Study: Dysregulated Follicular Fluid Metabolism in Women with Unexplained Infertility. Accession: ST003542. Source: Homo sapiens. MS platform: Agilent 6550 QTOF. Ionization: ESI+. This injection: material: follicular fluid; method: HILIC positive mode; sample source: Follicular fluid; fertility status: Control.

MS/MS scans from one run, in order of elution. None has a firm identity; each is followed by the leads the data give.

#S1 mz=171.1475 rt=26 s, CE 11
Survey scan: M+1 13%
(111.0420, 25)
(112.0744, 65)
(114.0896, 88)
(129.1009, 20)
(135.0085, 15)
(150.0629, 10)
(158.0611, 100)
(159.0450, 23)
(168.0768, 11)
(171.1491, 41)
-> Precursor loses C3H6 to 129.1009, C3H9N to 112.0744.

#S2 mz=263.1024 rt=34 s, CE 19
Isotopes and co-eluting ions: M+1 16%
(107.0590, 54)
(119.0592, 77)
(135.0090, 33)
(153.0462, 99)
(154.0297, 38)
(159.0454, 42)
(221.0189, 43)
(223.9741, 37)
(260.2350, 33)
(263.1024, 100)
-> Fragments with one fitting formula: 119.0592 C7H7N2+, 107.0590 C6H7N2+.

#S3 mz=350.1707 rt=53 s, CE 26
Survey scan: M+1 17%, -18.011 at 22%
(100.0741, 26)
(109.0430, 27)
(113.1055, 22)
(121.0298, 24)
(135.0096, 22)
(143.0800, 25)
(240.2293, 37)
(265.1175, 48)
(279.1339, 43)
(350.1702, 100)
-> Fragments with one fitting formula: 143.0800 C6H11N2O2+, 113.1055 C6H13N2+.

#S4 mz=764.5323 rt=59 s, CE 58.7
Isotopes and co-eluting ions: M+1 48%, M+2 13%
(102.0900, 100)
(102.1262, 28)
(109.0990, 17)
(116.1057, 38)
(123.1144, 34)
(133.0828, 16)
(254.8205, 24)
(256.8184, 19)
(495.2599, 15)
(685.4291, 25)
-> Fragments with one fitting formula: 102.1262 C6H16N+.

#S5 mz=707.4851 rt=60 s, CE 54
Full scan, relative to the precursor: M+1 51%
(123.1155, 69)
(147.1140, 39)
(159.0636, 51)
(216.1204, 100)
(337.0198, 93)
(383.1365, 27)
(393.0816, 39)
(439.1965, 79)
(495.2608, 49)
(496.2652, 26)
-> Fragments with one fitting formula: 123.1155 C9H15+.

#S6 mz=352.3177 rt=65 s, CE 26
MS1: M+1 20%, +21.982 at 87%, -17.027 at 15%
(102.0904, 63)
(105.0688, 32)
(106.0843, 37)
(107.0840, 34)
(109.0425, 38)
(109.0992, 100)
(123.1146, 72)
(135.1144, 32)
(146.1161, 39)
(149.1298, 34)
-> Fragments with one fitting formula: 107.0840 C8H11+, 105.0688 C8H9+.

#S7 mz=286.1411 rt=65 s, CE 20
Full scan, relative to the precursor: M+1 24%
(106.0846, 46) (C4H12NO2+ (C13H8O lost))
(107.0841, 32) (C8H11+ (C9H9NO3 lost))
(109.0996, 19) (C8H13+ (C9H7NO3 lost))
(135.0425, 27) (C8H7O2+ (C9H13NO lost))
(135.0782, 16)
(201.0515, 100)
(202.0538, 19)
(218.1510, 43)
(279.0899, 17)
(286.1404, 24) (precursor)
-> Ion formula C17H20NO3+; adduct and structure open.

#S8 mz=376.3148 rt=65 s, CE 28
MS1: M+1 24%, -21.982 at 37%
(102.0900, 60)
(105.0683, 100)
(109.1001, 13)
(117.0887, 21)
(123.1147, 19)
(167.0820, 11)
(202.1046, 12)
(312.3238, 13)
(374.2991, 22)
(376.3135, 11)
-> Fragments with one fitting formula: 109.1001 C8H13+, 105.0683 C8H9+.

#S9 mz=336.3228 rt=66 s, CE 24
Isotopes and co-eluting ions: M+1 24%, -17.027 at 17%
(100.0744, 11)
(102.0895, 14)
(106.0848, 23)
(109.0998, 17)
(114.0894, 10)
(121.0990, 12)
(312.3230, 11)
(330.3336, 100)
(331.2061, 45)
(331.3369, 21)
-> Fragments with one fitting formula: 109.0998 C8H13+, 106.0848 C4H12NO2+.

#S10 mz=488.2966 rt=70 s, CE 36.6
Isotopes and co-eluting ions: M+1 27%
(102.0901, 100) (C5H12NO+)
(103.0932, 7)
(119.0844, 10) (C9H11+)
(123.1150, 14) (C9H15+)
(128.1057, 8) (C7H14NO+)
(184.1668, 14)
(302.1941, 5) (C15H28NO5+ (C13H14O lost))
(437.1889, 7)
(485.3528, 5)
-> Tentative composition C28H42NO6+.

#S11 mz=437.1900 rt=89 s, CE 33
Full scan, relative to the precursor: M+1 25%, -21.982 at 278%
(102.0898, 57)
(107.0842, 21) (C8H11+)
(119.0836, 100) (C9H11+)
(120.0874, 10)
(123.1155, 16) (C9H15+)
(135.0075, 6)
(135.0786, 49) (C9H11O+)
(169.0952, 7)
(202.1783, 27)
(437.1893, 38) (precursor)
-> Tentative composition C24H30NaO6+. Another ion of the same compound would help confirm this.

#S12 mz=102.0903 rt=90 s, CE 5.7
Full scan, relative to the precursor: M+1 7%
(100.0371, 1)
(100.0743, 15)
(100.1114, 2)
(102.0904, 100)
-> Tentative composition C5H12NO+.

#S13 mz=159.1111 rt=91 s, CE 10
(100.0748, 7) (C5H10NO+ (C2H5NO lost))
(102.0891, 6)
(111.0427, 12)
(112.0745, 43) (C6H10NO+ (CH5NO lost))
(114.0896, 18) (C6H12NO+ (CH3NO lost))
(121.0628, 13)
(129.1008, 8) (C6H13N2O+ (CH2O lost))
(131.1160, 100) (C6H15N2O+ (CO lost))
(132.1187, 6)
(159.1106, 29) (precursor)
-> Tentative composition C7H15N2O2+.
Candidates for C7H14N2O2 [M+H]+, with the chance of each: 4-(2-hydroxyethyl)piperazine-1-carbaldehyde, O=CN1CCN(CCO)CC1 0.14 | none of these 0.86

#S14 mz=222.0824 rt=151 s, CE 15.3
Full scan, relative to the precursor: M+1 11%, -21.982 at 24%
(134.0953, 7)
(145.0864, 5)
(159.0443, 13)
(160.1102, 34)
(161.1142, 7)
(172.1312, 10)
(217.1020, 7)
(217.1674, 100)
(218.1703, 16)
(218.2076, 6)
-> Unassigned.

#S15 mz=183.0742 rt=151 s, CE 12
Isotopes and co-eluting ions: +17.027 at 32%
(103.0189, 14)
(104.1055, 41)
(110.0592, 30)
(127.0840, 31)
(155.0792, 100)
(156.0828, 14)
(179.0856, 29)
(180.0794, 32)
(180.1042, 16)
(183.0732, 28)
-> Precursor loses CO to 155.0792. Fragments with one fitting formula: 104.1055 C5H14NO+.
